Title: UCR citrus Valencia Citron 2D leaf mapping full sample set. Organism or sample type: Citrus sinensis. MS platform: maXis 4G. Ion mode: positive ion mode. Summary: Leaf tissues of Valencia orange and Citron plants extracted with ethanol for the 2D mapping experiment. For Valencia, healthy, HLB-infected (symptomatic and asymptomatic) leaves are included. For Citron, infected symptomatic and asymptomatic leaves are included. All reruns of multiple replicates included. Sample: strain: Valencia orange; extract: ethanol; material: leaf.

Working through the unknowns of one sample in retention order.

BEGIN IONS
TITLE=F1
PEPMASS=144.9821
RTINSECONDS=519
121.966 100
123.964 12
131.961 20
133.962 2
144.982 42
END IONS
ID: Reads as inorganic or metal-containing ion. (p = 0.80)

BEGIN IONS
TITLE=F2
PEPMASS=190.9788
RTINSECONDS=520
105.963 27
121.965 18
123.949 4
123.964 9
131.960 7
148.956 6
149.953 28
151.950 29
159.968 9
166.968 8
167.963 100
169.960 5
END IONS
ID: Reads as inorganic or metal-containing ion. (p = 0.80)

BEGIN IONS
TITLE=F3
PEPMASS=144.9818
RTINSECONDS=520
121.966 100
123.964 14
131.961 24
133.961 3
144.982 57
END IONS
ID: Reads as inorganic or metal-containing ion. (p = 0.80)

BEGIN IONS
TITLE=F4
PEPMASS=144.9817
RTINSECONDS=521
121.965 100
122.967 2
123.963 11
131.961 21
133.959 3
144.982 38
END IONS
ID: Reads as inorganic or metal-containing ion. (p = 0.80)

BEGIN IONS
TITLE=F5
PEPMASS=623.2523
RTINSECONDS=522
263.951 7
402.181 6
449.192 6
462.209 6
499.211 8
525.354 7
529.216 10 C32H33O7+ (loss of C3H2N4)
545.227 20 C31H33N2O7+ (loss of C4H2N2)
546.232 6
564.220 11
573.207 12 C34H29N4O5+ (loss of CH6O2)
605.244 9
606.252 11
623.254 100 C35H35N4O7+ (precursor)
END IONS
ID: Likely formula C35H34N4O7 ([M+H]+, ion C35H35N4O7+). Class: Tetrapyrroles and derivatives. A better scan would help confirm this. (p = 0.86).
Structure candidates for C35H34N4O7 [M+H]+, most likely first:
  CCC1=C(C)c2cc3nc(cc4[nH]c(c5c6[nH]c(cc1n2)c(C)c6C(=O)OC5=O)C(CCC(=O)OC)C4C)C(C)=C3C=CC(=O)O (0.05)
  C=CC1=C(C)C2=NC1=CC1=NC(=CC3=NC4=C(C5=NC(=C2)C(C)C5CCC(=O)O)C(O)(C(=O)OC)OC(=O)C4=C3C)C(CC)=C1C (in silico) (0.04)
  CCC1=C(C)c2cc3[nH]c(cc4nc(c5c6[nH]c(cc1n2)c(C)c6C(=O)C5(O)C(=O)OC)C(C=CC(=O)O)=C4C)c(C)c3C(C)O (in silico) (0.03)
  not listed (0.88)

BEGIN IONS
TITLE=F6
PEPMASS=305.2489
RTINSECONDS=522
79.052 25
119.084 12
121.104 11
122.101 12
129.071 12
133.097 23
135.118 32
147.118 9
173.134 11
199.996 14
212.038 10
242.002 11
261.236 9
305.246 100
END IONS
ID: Tentative composition C20H33O2+.

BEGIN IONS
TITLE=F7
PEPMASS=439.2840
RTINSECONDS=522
155.010 9 C3H8O5P+
167.066 10
175.134 10
183.041 16 C5H12O5P+
183.082 12
184.990 11
203.091 9
313.272 100 C19H37O3+
328.045 10
361.059 9
378.879 18
421.247 18
425.029 9
426.257 10
END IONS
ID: Likely formula C21H43O7P ([M+H]+, ion C21H44O7P+). A better scan would help confirm this. (p = 0.88).
Structure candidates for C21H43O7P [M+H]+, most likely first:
  CCCCCCCCCCCCCCCC(=O)OCC(O)COP(=O)(O)OCC (0.40)
  CCCCCCCCCCCCCCCC(=O)OCC(O)COP(=O)(OC)OC (0.10)
  not listed (0.50)

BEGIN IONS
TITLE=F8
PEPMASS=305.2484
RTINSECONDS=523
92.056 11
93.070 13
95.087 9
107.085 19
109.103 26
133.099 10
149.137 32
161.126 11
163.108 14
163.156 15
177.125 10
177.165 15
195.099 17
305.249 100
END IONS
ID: The ion is C20H33O2+.

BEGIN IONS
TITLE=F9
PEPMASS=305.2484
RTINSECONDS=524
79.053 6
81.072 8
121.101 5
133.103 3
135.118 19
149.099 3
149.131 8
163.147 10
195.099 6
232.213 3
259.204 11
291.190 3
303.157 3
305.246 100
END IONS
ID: The ion is C20H33O2+.

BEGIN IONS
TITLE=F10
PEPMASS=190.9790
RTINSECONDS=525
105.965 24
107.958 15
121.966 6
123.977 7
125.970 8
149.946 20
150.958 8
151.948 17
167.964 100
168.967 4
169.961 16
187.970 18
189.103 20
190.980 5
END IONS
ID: Reads as inorganic or metal-containing ion. A better scan would help confirm this. (p = 0.78)

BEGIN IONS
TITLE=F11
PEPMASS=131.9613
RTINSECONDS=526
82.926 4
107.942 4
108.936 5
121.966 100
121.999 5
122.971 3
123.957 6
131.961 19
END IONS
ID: Reads as inorganic or metal-containing ion. (p = 0.80)

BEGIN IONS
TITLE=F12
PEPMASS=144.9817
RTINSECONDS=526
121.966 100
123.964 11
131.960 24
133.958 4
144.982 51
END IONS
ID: Reads as inorganic or metal-containing ion. (p = 0.80)

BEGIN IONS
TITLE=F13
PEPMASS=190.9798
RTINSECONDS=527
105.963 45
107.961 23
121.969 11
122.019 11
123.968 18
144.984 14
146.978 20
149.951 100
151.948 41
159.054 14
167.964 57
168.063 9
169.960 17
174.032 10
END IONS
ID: Reads as inorganic or metal-containing ion. (p = 0.80)

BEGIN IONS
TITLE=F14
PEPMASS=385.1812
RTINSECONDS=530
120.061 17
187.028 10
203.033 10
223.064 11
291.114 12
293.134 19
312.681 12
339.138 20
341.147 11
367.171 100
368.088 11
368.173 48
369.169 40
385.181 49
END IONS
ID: Losses from the precursor: H2O to 367.171, C2H6O to 339.138.

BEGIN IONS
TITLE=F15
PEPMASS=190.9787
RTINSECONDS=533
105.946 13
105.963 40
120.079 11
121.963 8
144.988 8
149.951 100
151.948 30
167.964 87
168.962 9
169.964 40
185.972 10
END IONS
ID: Reads as inorganic or metal-containing ion. (p = 0.80)
